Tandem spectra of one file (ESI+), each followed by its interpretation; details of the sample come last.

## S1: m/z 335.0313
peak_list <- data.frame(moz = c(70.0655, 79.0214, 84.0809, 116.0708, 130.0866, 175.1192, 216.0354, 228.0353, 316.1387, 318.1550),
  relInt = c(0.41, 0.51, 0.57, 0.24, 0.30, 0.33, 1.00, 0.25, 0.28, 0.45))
Fragments with one fitting formula: 130.0866 C6H12NO2+, 116.0708 C5H10NO2+, 84.0809 C5H10N+, 70.0655 C4H8N+. Often a marker: 84.0809 (lysine or pipecolate immonium), 70.0655 (proline immonium); isomers are possible. Formula: undetermined. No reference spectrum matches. RT 16 s.

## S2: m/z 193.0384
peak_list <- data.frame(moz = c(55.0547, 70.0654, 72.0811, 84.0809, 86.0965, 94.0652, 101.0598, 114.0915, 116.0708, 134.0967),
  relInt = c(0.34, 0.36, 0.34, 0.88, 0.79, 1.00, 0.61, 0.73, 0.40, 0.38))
Fragments with one fitting formula: 116.0708 C5H10NO2+, 101.0598 C5H9O2+, 84.0809 C5H10N+, 72.0811 C4H10N+, 70.0654 C4H8N+, 55.0547 C4H7+. Often a marker: 84.0809 (lysine or pipecolate immonium), 70.0654 (proline immonium); isomers are possible. Formula: undetermined. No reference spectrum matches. RT 19 s.

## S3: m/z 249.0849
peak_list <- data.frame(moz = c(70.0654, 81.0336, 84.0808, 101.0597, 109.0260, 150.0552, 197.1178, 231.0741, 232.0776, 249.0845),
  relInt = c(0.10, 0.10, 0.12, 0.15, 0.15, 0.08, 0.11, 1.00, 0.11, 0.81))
Tentative composition C10H14N2NaO4+. RT 60 s.
Peak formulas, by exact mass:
249.0845 C10H14N2NaO4+ (precursor)
231.0741 C10H12N2NaO3+ (loss of H2O)
150.0552 C8H8NO2+ (loss of C2H6NNaO2)
109.0260 C4H6NaO2+
101.0597 C5H9O2+
84.0808 C5H10N+
81.0336 C5H5O+
70.0654 C4H8N+
